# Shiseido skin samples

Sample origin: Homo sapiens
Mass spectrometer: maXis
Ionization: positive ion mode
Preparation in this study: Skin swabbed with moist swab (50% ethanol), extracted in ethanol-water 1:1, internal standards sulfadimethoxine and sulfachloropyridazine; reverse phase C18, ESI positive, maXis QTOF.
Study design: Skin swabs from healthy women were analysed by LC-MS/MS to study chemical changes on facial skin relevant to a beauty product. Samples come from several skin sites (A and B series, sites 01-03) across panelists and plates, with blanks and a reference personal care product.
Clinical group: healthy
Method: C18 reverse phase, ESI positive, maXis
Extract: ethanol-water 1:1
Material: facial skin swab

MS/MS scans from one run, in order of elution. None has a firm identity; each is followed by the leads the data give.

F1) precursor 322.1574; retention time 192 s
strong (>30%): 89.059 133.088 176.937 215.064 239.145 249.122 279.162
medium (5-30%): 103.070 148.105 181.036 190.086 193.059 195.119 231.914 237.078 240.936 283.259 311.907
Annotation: Small ions: 89.059 C4H9O2+.

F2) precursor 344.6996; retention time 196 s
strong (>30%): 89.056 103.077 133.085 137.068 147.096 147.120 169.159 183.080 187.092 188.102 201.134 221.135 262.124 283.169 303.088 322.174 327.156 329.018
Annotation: Small ions: 103.077 C5H11O2+.

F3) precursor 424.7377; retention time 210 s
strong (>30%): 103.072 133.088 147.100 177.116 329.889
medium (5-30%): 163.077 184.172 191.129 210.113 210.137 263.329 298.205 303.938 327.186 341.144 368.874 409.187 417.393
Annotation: No confident match or formula.

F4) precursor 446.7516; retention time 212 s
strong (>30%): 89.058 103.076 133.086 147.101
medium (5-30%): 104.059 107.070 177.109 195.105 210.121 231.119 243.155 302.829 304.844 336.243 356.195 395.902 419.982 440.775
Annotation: Small ions: 89.058 C4H9O2+.

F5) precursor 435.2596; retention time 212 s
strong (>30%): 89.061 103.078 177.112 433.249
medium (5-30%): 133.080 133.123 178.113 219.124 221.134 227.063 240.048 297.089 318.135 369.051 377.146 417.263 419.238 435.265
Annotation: Tentative composition C21H39O9+. Another ion of the same compound would help confirm this. Much of the strong signal is not assigned to this ion.

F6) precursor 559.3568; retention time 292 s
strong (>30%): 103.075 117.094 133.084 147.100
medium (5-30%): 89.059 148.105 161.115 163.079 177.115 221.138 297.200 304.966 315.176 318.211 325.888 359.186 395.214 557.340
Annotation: Small ions: 89.059 C4H9O2+.

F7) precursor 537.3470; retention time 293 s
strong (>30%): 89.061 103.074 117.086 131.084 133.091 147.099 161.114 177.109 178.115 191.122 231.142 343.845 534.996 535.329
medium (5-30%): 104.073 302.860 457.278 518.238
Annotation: Small ions: 104.073 C4H10NO2+, 89.061 C4H9O2+.

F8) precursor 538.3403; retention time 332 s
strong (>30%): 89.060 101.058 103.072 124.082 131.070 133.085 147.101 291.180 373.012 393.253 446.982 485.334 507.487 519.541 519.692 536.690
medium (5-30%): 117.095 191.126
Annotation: Small ions: 89.060 C4H9O2+.

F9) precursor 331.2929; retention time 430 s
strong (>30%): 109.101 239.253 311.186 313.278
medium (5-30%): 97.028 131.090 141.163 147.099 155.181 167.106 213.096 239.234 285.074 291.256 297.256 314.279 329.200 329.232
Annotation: Small ions: 141.163 C10H21+.

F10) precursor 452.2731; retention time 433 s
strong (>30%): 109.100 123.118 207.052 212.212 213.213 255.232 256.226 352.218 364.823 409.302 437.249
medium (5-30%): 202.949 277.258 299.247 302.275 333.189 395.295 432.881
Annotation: Small ions: 123.118 C9H15+.

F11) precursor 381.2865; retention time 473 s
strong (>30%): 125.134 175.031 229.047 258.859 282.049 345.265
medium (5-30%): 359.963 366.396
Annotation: Losses from the precursor: 2 H2O to 345.265. Small ions: 125.134 C9H17+.

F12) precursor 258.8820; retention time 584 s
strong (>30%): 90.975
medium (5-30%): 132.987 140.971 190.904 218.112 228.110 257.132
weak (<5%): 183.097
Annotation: Reads as inorganic or metal-containing ion.
